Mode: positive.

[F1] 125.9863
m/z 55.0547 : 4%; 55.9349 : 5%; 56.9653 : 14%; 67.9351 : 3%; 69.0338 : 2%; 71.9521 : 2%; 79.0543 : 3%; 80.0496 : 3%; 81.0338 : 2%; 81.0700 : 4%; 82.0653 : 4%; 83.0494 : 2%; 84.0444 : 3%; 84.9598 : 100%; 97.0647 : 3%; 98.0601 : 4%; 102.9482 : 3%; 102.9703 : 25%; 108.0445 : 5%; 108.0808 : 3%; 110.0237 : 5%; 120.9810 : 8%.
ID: Likely calcium adduct ion: CaC3H4NO2+. Estimated probability 0.65. Retention 0.6 min.

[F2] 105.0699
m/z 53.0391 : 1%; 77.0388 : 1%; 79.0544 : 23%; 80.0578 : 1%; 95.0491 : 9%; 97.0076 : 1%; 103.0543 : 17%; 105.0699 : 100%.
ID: Ion formula C8H9+; adduct and structure open. Possibly formed in the source. Retention 0.6 min.

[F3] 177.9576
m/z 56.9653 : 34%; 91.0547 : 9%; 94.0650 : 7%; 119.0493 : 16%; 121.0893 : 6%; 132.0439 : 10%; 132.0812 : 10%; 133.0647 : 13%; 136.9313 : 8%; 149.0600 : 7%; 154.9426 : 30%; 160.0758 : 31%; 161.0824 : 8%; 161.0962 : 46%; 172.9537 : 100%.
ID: Reads as inorganic or metal-containing ion. Estimated probability 0.80. Retention 0.6 min.

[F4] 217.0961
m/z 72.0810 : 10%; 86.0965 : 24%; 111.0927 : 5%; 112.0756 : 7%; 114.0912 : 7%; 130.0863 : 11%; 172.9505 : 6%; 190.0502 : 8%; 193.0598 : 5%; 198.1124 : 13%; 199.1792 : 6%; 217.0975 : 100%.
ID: Small ions: 114.0912 C6H12NO+, 112.0756 C6H10NO+, 86.0965 C5H12N+, 72.0810 C4H10N+. Retention 0.6 min.

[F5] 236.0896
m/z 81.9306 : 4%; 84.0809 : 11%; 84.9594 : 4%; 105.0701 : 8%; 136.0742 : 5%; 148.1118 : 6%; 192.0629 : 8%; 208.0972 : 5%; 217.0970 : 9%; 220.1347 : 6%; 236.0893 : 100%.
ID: Ion formula probably C10H15NNaO4+. This scan alone may not settle the call. Estimated probability 0.87. Retention 0.7 min.
Peak formulas, by exact mass: m/z 236.0893 C10H15NNaO4+ precursor; m/z 192.0629 C8H11NNaO3+ (loss of C2H4O); m/z 136.0742 C6H11NNaO+; m/z 105.0701 C8H9+; m/z 84.0809 C5H10N+

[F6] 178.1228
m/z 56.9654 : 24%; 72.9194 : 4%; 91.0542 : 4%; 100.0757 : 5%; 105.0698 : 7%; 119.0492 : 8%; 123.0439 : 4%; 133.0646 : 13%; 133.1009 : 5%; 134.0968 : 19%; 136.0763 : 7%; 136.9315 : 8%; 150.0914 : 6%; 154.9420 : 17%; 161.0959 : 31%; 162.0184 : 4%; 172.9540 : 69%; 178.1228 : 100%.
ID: Ion formula probably C11H16NO+. Retention 0.7 min.

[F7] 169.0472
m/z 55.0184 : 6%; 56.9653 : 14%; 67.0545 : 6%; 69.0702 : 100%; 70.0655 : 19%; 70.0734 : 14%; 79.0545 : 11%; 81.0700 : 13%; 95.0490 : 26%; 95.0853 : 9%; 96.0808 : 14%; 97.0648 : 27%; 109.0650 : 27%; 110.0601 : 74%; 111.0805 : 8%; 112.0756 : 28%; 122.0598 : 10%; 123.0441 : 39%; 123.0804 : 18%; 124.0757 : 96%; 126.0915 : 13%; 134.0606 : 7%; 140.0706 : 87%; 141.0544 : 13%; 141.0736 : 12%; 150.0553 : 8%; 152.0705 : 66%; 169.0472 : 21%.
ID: Small ions: 97.0648 C6H9O+, 69.0702 C5H9+, 67.0545 C5H7+. Retention 0.7 min.

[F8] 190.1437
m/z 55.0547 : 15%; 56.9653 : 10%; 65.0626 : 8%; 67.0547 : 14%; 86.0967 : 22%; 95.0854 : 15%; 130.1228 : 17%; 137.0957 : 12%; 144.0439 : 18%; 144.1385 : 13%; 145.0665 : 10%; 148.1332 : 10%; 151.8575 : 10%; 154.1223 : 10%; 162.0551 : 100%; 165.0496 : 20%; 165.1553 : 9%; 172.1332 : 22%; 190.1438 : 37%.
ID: Ion formula C9H20NO3+; adduct and structure open. Estimated probability 0.90. Retention 0.7 min.
Peak formulas, by exact mass: m/z 190.1438 C9H20NO3+ precursor; m/z 172.1332 C9H18NO2+ (loss of H2O); m/z 154.1223 C9H16NO+ (loss of 2 H2O); m/z 148.1332 C7H18NO2+ (loss of C2H2O); m/z 144.1385 C8H18NO+ (loss of CH2O2); m/z 137.0957 C9H13O+ (loss of 2 H2O + NH3); m/z 130.1228 C7H16NO+ (loss of C2H4O2); m/z 95.0854 C7H11+ (loss of C2H9NO3); m/z 86.0967 C5H12N+; m/z 67.0547 C5H7+; m/z 55.0547 C4H7+

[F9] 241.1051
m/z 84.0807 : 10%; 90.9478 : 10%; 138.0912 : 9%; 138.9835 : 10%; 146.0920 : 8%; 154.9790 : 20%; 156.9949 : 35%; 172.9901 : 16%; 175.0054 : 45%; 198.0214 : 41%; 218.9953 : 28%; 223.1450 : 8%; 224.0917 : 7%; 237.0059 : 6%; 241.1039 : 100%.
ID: Small ions: 138.0912 C8H12NO+, 84.0807 C5H10N+. Retention 0.7 min.

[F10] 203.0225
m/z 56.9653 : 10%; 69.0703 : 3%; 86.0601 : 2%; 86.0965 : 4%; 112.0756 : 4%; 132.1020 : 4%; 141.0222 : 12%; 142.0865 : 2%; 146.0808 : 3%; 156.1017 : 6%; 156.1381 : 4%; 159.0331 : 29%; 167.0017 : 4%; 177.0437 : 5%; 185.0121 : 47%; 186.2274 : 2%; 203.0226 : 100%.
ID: Likely calcium adduct ion: CaC6H11O5+. Estimated probability 0.80. Retention 0.7 min.

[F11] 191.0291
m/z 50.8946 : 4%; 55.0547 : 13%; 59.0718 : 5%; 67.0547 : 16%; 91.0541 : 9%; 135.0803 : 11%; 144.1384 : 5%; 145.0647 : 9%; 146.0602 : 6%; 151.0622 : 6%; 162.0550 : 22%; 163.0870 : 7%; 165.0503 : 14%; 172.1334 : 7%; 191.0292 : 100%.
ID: Small ions: 91.0541 C7H7+. Retention 0.7 min.

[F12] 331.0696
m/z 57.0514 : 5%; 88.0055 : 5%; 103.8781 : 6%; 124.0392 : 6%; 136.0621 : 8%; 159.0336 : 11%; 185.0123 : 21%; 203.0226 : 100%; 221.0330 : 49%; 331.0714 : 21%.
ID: Neutral losses: C6H10O4 to 185.0123. Small ions: 136.0621 C5H6N5+, 124.0392 C6H6NO2+. Retention 0.7 min.

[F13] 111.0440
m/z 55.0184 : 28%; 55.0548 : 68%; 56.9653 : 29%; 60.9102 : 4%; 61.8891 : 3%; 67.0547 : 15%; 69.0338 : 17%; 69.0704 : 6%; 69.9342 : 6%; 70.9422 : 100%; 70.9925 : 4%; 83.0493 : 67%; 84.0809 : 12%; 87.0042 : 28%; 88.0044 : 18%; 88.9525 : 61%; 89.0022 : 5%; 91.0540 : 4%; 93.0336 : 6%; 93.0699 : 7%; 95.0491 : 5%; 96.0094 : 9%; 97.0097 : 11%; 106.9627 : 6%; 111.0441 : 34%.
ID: Neutral losses: CO to 83.0493, C2H2O to 69.0338, CO2 to 67.0547. Small ions: 93.0336 C6H5O+, 83.0493 C5H7O+, 69.0338 C4H5O+, 67.0547 C5H7+, 55.0548 C4H7+. Retention 0.7 min.

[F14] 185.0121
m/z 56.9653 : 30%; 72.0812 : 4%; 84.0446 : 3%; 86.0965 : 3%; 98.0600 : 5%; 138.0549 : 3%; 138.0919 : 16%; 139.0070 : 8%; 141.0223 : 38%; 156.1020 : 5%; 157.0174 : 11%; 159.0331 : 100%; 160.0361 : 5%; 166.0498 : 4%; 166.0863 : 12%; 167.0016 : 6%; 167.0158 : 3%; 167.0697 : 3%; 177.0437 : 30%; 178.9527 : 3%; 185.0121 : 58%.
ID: Likely calcium adduct ion: CaC6H9O4+. Estimated probability 0.71. Retention 0.7 min.

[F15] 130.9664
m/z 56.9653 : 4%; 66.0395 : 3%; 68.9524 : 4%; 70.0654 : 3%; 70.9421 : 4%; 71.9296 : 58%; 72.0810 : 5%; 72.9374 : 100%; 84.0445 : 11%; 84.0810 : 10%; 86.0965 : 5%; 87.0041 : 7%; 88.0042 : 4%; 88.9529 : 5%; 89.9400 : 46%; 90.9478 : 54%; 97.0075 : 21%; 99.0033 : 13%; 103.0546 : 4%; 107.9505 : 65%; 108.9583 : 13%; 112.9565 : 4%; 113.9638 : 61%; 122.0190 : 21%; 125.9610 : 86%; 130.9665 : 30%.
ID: Reads as inorganic or metal-containing ion. Estimated probability 0.80. Retention 0.7 min.

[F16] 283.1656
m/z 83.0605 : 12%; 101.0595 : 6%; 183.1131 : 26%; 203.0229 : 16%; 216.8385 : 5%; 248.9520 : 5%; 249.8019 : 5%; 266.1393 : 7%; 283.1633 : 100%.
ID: Neutral losses: NH3 to 266.1393. Small ions: 101.0595 C5H9O2+, 83.0605 C4H7N2+. Retention 0.8 min.

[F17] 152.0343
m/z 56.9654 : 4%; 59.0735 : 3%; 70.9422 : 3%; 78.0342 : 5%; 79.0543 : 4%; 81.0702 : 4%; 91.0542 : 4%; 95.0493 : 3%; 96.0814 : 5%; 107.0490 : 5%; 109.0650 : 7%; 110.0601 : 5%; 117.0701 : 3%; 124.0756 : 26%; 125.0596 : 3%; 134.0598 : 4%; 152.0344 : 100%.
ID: Neutral losses: C2H2O3 to 78.0342. Small ions: 78.0342 C5H4N+. Retention 0.8 min.

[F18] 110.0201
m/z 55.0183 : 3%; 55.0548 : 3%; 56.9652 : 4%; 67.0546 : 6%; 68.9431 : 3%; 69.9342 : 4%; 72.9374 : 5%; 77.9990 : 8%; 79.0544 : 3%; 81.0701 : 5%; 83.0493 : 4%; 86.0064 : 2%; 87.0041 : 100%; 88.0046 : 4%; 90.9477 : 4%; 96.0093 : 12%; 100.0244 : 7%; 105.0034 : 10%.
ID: Likely magnesium adduct ion: MgC2H4N3O+. This scan alone may not settle the call. Estimated probability 0.89. Retention 0.8 min.

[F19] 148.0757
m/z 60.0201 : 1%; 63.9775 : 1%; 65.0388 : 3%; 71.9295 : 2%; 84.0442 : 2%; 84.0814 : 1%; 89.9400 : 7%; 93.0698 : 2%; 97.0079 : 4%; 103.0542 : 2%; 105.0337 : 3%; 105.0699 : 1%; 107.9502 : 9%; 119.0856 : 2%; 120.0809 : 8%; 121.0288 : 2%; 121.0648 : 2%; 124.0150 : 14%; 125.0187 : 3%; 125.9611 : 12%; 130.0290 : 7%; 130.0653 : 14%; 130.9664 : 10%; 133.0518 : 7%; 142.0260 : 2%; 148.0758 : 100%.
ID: Likely formula C9H9NO ([M+H]+, ion C9H10NO+). Retention 0.9 min.

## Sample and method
Mass spectrometer: Q Exactive
Study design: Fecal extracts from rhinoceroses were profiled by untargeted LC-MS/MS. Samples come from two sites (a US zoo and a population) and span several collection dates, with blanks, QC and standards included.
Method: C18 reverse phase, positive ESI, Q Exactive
Run type: pooled QC
Title: SD Zoo - Rhino fecal samples 2019
